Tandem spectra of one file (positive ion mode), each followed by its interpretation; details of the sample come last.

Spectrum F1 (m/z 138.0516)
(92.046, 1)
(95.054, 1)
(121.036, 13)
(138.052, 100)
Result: Tentative composition C5H9NNaO2+. May be an in-source fragment. Observed at 17 s.

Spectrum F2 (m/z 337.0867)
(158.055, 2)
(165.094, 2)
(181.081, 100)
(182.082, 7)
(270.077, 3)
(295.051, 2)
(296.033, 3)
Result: Formula candidates: C15H17N2O5S+ (score 0.18, explains 92%). Observed at 108 s.

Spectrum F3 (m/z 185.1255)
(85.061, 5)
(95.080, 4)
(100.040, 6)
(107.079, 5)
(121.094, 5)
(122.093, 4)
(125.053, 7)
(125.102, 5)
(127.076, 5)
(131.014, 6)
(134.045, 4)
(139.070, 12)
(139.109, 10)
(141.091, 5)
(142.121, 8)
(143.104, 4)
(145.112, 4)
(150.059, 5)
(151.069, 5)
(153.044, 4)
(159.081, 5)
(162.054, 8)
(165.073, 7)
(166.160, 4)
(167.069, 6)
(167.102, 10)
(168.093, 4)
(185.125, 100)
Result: Neutral losses: C6H6 to 107.079. Observed at 150 s.

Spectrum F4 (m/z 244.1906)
(84.954, 3)
(90.050, 3)
(95.080, 8)
(101.055, 3)
(104.068, 3)
(105.032, 3)
(121.095, 2)
(123.103, 3)
(125.092, 4)
(127.072, 3)
(130.122, 4)
(131.066, 2)
(132.101, 3)
(141.089, 2)
(149.068, 3)
(155.029, 3)
(165.125, 6) <C11H17O+ (loss of C2H9NO2)>
(171.063, 3)
(171.094, 4)
(179.108, 4)
(198.184, 100) <C12H24NO+ (loss of CH2O2)>
(199.185, 4)
(207.138, 10)
(213.077, 3)
(225.146, 4)
(227.056, 3)
(234.108, 4)
(244.191, 39) <C13H26NO3+ (precursor)>
Result: C13H26NO3+; most likely C13H25NO3 as [M+H]+. No structure assigned. Likely class: Carboxylic acids and derivatives. Observed at 167 s.

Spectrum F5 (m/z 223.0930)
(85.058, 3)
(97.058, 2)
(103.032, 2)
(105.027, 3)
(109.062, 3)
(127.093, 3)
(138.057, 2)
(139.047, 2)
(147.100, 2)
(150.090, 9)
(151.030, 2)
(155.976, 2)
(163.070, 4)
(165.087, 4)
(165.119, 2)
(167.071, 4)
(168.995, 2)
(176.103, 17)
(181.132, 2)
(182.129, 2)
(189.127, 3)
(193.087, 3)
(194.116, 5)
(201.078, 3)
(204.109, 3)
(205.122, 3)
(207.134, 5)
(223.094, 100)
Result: Neutral losses: C2H4O2 to 163.070. Observed at 180 s.

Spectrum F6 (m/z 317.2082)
(77.028, 4)
(91.049, 4)
(95.083, 5)
(105.029, 14)
(109.104, 5)
(116.069, 4)
(125.095, 6) <C8H13O+>
(135.116, 5) <C10H15+>
(142.122, 7)
(149.057, 100) <C9H9O2+>
(150.060, 27)
(169.109, 4)
(172.101, 4)
(181.114, 5)
(183.140, 8)
(221.110, 4)
(229.108, 5)
(251.233, 9)
(253.265, 4)
(261.221, 5) <C18H29O+ (loss of C2O2)>
(273.119, 4)
(277.213, 4)
(279.229, 9)
(280.231, 9)
(297.242, 8)
(301.085, 5)
(308.158, 4)
(317.210, 25) <C20H29O3+ (precursor)>
Result: Tentative composition C20H29O3+. A better scan would help confirm this. Observed at 266 s.

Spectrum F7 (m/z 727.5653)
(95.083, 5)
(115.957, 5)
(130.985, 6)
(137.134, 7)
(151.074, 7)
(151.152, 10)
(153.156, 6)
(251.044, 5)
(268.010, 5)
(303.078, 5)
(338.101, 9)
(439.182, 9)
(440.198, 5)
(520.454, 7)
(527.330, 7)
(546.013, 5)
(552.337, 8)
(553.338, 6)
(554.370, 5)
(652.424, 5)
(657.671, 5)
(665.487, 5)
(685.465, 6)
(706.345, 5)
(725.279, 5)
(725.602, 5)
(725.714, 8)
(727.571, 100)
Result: Tentative composition C41H78N2O6P+. The selected precursor is its M+2 isotope peak. Observed at 440 s.

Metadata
Sample origin: Homo sapiens
Instrument: maXis
Study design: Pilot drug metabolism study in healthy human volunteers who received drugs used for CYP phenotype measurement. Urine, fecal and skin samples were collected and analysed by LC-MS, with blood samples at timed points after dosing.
Run details: clinical group: healthy; material: skin
Study: DrugMetabolism
Tags: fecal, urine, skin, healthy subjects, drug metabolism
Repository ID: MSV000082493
